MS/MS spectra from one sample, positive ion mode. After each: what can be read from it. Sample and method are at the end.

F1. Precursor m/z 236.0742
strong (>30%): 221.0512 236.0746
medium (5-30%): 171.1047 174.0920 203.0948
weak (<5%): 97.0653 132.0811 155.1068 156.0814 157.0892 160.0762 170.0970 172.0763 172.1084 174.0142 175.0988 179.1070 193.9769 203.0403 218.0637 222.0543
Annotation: Tentatively 5-(dimethylamino)naphthalene-1-sulfinic acid, CN(C)c1cccc2c(S(=O)O)cccc12 (C12H13NO2S, [M+H]+). Likely class: Naphthalenes. (p = 0.54). Observed at 6.1 min.
Annotated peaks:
- 236.0746 precursor
- 221.0512 C11H11NO2S+•
- 203.0948 C12H13NO2+•
- 174.0920 C11H12NO+ (CH2OS lost)
- 172.0763 C11H10NO+ (CH4OS lost)
- 171.1047 C12H13N+•
- 160.0762 C10H10NO+ (C2H4OS lost)
- 157.0892 C11H11N+•
- 132.0811 C9H10N+
Candidates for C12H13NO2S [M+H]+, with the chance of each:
- 5-(dimethylamino)naphthalene-1-sulfinic acid, CN(C)c1cccc2c(S(=O)O)cccc12, p=54%
- none of these, p=46%

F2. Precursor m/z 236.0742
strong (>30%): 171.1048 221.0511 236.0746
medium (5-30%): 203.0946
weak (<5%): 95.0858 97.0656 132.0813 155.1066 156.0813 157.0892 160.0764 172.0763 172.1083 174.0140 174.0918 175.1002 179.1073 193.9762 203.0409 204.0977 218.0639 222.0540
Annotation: Tentatively 5-(dimethylamino)naphthalene-1-sulfinic acid, CN(C)c1cccc2c(S(=O)O)cccc12 (C12H13NO2S, [M+H]+). Likely class: Naphthalenes. (p = 0.54). Observed at 6.1 min.
Annotated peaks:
- 236.0746 precursor
- 221.0511 C11H11NO2S+•
- 203.0946 C12H13NO2+•
- 174.0918 C11H12NO+ (CH2OS lost)
- 172.0763 C11H10NO+ (CH4OS lost)
- 171.1048 C12H13N+•
- 160.0764 C10H10NO+ (C2H4OS lost)
- 157.0892 C11H11N+•
- 132.0813 C9H10N+
Candidates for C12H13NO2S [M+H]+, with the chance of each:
- 5-(dimethylamino)naphthalene-1-sulfinic acid, CN(C)c1cccc2c(S(=O)O)cccc12, p=54%
- none of these, p=46%

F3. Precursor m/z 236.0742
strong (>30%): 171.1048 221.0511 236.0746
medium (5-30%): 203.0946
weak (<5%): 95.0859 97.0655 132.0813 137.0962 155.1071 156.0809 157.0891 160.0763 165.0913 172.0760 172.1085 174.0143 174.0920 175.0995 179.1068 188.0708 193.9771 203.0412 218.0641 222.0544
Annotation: Tentatively 5-(dimethylamino)naphthalene-1-sulfinic acid, CN(C)c1cccc2c(S(=O)O)cccc12 (C12H13NO2S, [M+H]+). Likely class: Naphthalenes. (p = 0.54). Observed at 6.1 min.
Annotated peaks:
- 236.0746 precursor
- 221.0511 C11H11NO2S+•
- 203.0946 C12H13NO2+•
- 174.0920 C11H12NO+ (CH2OS lost)
- 172.0760 C11H10NO+ (CH4OS lost)
- 171.1048 C12H13N+•
- 160.0763 C10H10NO+ (C2H4OS lost)
- 157.0891 C11H11N+•
- 97.0655 C6H9O+
Candidates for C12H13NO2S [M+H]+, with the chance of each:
- 5-(dimethylamino)naphthalene-1-sulfinic acid, CN(C)c1cccc2c(S(=O)O)cccc12, p=54%
- none of these, p=46%

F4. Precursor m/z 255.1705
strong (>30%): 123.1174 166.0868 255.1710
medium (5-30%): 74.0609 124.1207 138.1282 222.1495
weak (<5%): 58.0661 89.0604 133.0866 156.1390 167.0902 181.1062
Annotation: Tentatively CC1(C)CC(N2C(=O)CCC2=O)CC(C)(C)N1O (C13H22N2O3, [M+H]+). Likely class: Piperidines. (p = 0.50). Observed at 6.1 min.
Annotated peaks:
- 255.1710 precursor
- 166.0868 C9H12NO2+ (C4H11NO lost)
- 138.1282 C9H16N+
- 123.1174 C9H15+
- 74.0609 C3H8NO+
Candidates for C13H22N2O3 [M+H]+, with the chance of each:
- CC1(C)CC(N2C(=O)CCC2=O)CC(C)(C)N1O, p=50%
- CC1(C)CC(NC(=O)C=CC=O)CC(C)(C)N1O, p=4%
- none of these, p=46%

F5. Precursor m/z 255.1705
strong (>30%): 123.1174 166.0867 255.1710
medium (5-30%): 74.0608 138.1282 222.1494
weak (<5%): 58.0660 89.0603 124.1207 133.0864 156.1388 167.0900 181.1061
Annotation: Tentatively CC1(C)CC(N2C(=O)CCC2=O)CC(C)(C)N1O (C13H22N2O3, [M+H]+). Likely class: Piperidines. (p = 0.50). Observed at 6.2 min.
Annotated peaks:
- 255.1710 precursor
- 166.0867 C9H12NO2+ (C4H11NO lost)
- 138.1282 C9H16N+
- 123.1174 C9H15+
- 74.0608 C3H8NO+
Candidates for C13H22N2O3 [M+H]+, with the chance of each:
- CC1(C)CC(N2C(=O)CCC2=O)CC(C)(C)N1O, p=50%
- CC1(C)CC(NC(=O)C=CC=O)CC(C)(C)N1O, p=4%
- none of these, p=46%

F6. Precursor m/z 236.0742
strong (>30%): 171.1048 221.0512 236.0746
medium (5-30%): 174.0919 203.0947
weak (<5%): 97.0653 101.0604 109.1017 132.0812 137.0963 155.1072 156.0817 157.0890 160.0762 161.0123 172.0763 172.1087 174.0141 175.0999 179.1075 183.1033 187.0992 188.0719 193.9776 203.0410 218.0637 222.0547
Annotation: Tentatively 5-(dimethylamino)naphthalene-1-sulfinic acid, CN(C)c1cccc2c(S(=O)O)cccc12 (C12H13NO2S, [M+H]+). Likely class: Naphthalenes. (p = 0.54). Observed at 6.2 min.
Annotated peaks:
- 236.0746 precursor
- 221.0512 C11H11NO2S+•
- 203.0947 C12H13NO2+•
- 174.0919 C11H12NO+ (CH2OS lost)
- 172.0763 C11H10NO+ (CH4OS lost)
- 171.1048 C12H13N+•
- 160.0762 C10H10NO+ (C2H4OS lost)
- 157.0890 C11H11N+•
- 97.0653 C6H9O+
Candidates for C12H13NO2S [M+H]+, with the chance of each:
- 5-(dimethylamino)naphthalene-1-sulfinic acid, CN(C)c1cccc2c(S(=O)O)cccc12, p=54%
- none of these, p=46%

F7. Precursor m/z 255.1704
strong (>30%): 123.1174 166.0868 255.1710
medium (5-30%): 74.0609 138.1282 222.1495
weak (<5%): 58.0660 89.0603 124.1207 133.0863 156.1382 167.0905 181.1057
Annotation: Tentatively CC1(C)CC(N2C(=O)CCC2=O)CC(C)(C)N1O (C13H22N2O3, [M+H]+). Likely class: Piperidines. (p = 0.50). Observed at 6.2 min.
Annotated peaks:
- 255.1710 precursor
- 166.0868 C9H12NO2+ (C4H11NO lost)
- 138.1282 C9H16N+
- 123.1174 C9H15+
- 74.0609 C3H8NO+
- 58.0660 C3H8N+
Candidates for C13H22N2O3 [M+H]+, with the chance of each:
- CC1(C)CC(N2C(=O)CCC2=O)CC(C)(C)N1O, p=50%
- CC1(C)CC(NC(=O)C=CC=O)CC(C)(C)N1O, p=4%
- none of these, p=46%

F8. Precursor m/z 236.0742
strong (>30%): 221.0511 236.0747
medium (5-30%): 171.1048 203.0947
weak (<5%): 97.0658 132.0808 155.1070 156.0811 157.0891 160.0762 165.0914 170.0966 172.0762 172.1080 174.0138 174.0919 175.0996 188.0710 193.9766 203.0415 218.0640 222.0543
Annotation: Tentatively 5-(dimethylamino)naphthalene-1-sulfinic acid, CN(C)c1cccc2c(S(=O)O)cccc12 (C12H13NO2S, [M+H]+). Likely class: Naphthalenes. (p = 0.54). Observed at 6.2 min.
Annotated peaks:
- 236.0747 precursor
- 221.0511 C11H11NO2S+•
- 218.0640 C12H12NOS+ (H2O lost)
- 203.0947 C12H13NO2+•
- 174.0919 C11H12NO+ (CH2OS lost)
- 172.0762 C11H10NO+ (CH4OS lost)
- 171.1048 C12H13N+•
- 160.0762 C10H10NO+ (C2H4OS lost)
- 157.0891 C11H11N+•
Candidates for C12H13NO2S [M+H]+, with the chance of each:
- 5-(dimethylamino)naphthalene-1-sulfinic acid, CN(C)c1cccc2c(S(=O)O)cccc12, p=54%
- none of these, p=46%

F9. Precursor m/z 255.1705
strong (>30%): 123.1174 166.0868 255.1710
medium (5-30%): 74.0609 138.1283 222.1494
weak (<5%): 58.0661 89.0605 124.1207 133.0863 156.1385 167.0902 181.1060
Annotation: Tentatively CC1(C)CC(N2C(=O)CCC2=O)CC(C)(C)N1O (C13H22N2O3, [M+H]+). Likely class: Piperidines. (p = 0.50). Observed at 6.2 min.
Annotated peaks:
- 255.1710 precursor
- 166.0868 C9H12NO2+ (C4H11NO lost)
- 138.1283 C9H16N+
- 123.1174 C9H15+
- 74.0609 C3H8NO+
Candidates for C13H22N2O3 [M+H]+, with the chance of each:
- CC1(C)CC(N2C(=O)CCC2=O)CC(C)(C)N1O, p=50%
- CC1(C)CC(NC(=O)C=CC=O)CC(C)(C)N1O, p=4%
- none of these, p=46%

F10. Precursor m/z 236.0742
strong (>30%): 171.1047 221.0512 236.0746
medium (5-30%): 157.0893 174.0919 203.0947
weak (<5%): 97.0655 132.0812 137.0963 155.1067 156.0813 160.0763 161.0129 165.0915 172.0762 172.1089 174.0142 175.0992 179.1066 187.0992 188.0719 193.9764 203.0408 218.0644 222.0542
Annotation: Tentatively 5-(dimethylamino)naphthalene-1-sulfinic acid, CN(C)c1cccc2c(S(=O)O)cccc12 (C12H13NO2S, [M+H]+). Likely class: Naphthalenes. (p = 0.54). Observed at 6.2 min.
Annotated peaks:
- 236.0746 precursor
- 221.0512 C11H11NO2S+•
- 203.0947 C12H13NO2+•
- 174.0919 C11H12NO+ (CH2OS lost)
- 172.0762 C11H10NO+ (CH4OS lost)
- 171.1047 C12H13N+•
- 160.0763 C10H10NO+ (C2H4OS lost)
- 157.0893 C11H11N+•
- 97.0655 C6H9O+
Candidates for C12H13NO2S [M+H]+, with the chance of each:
- 5-(dimethylamino)naphthalene-1-sulfinic acid, CN(C)c1cccc2c(S(=O)O)cccc12, p=54%
- none of these, p=46%

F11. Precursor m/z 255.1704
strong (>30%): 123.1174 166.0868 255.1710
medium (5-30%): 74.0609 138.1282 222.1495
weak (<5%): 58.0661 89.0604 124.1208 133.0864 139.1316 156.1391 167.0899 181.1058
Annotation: Tentatively CC1(C)CC(N2C(=O)CCC2=O)CC(C)(C)N1O (C13H22N2O3, [M+H]+). Likely class: Piperidines. (p = 0.50). Observed at 6.2 min.
Annotated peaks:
- 255.1710 precursor
- 166.0868 C9H12NO2+ (C4H11NO lost)
- 138.1282 C9H16N+
- 123.1174 C9H15+
- 74.0609 C3H8NO+
Candidates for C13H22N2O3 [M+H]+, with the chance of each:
- CC1(C)CC(N2C(=O)CCC2=O)CC(C)(C)N1O, p=50%
- CC1(C)CC(NC(=O)C=CC=O)CC(C)(C)N1O, p=4%
- none of these, p=46%

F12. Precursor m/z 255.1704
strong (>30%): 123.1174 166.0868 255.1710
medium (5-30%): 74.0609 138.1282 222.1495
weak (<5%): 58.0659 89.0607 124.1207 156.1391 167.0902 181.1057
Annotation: Tentatively CC1(C)CC(N2C(=O)CCC2=O)CC(C)(C)N1O (C13H22N2O3, [M+H]+). Likely class: Piperidines. (p = 0.50). Observed at 6.2 min.
Annotated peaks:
- 255.1710 precursor
- 166.0868 C9H12NO2+ (C4H11NO lost)
- 156.1391 C9H18NO+ (C4H5NO2 lost)
- 138.1282 C9H16N+
- 123.1174 C9H15+
- 74.0609 C3H8NO+
Candidates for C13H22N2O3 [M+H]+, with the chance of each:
- CC1(C)CC(N2C(=O)CCC2=O)CC(C)(C)N1O, p=50%
- CC1(C)CC(NC(=O)C=CC=O)CC(C)(C)N1O, p=4%
- none of these, p=46%

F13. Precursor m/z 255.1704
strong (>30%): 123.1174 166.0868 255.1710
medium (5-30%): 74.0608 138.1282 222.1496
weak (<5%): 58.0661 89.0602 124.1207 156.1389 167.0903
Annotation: Tentatively CC1(C)CC(N2C(=O)CCC2=O)CC(C)(C)N1O (C13H22N2O3, [M+H]+). Likely class: Piperidines. (p = 0.50). Observed at 6.2 min.
Annotated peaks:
- 255.1710 precursor
- 166.0868 C9H12NO2+ (C4H11NO lost)
- 138.1282 C9H16N+
- 123.1174 C9H15+
- 74.0608 C3H8NO+
Candidates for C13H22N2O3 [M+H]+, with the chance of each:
- CC1(C)CC(N2C(=O)CCC2=O)CC(C)(C)N1O, p=50%
- CC1(C)CC(NC(=O)C=CC=O)CC(C)(C)N1O, p=4%
- none of these, p=46%

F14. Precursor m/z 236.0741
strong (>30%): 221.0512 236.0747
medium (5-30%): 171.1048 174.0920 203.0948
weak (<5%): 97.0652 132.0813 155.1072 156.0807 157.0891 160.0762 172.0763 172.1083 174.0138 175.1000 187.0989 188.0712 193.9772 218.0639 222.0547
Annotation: Tentatively 5-(dimethylamino)naphthalene-1-sulfinic acid, CN(C)c1cccc2c(S(=O)O)cccc12 (C12H13NO2S, [M+H]+). Likely class: Naphthalenes. (p = 0.54). Observed at 6.2 min.
Annotated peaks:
- 236.0747 precursor
- 221.0512 C11H11NO2S+•
- 218.0639 C12H12NOS+ (H2O lost)
- 203.0948 C12H13NO2+•
- 174.0920 C11H12NO+ (CH2OS lost)
- 172.0763 C11H10NO+ (CH4OS lost)
- 171.1048 C12H13N+•
- 160.0762 C10H10NO+ (C2H4OS lost)
- 157.0891 C11H11N+•
Candidates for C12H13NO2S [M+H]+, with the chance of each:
- 5-(dimethylamino)naphthalene-1-sulfinic acid, CN(C)c1cccc2c(S(=O)O)cccc12, p=54%
- none of these, p=46%

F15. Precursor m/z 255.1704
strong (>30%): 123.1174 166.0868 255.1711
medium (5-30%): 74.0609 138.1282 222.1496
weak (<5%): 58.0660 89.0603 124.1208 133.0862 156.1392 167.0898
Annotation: Tentatively CC1(C)CC(N2C(=O)CCC2=O)CC(C)(C)N1O (C13H22N2O3, [M+H]+). Likely class: Piperidines. (p = 0.50). Observed at 6.2 min.
Annotated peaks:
- 255.1711 precursor
- 166.0868 C9H12NO2+ (C4H11NO lost)
- 156.1392 C9H18NO+ (C4H5NO2 lost)
- 138.1282 C9H16N+
- 123.1174 C9H15+
- 74.0609 C3H8NO+
Candidates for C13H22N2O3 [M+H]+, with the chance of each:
- CC1(C)CC(N2C(=O)CCC2=O)CC(C)(C)N1O, p=50%
- CC1(C)CC(NC(=O)C=CC=O)CC(C)(C)N1O, p=4%
- none of these, p=46%

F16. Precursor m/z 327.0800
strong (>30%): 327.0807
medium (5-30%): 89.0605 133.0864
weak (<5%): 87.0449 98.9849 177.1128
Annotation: Fragments with one fitting formula: 89.0605 C4H9O2+. Possible markers: 89.0605 (polyethylene glycol unit). Candidate ion formulas, none certain: C11H16N2NaO8+, score 0.47. Observed at 6.2 min.

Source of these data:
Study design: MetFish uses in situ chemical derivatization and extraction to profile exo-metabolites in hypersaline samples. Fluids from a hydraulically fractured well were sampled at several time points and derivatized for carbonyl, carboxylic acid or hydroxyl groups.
Method: hydroxyl derivatization
Run type: blank
Dataset: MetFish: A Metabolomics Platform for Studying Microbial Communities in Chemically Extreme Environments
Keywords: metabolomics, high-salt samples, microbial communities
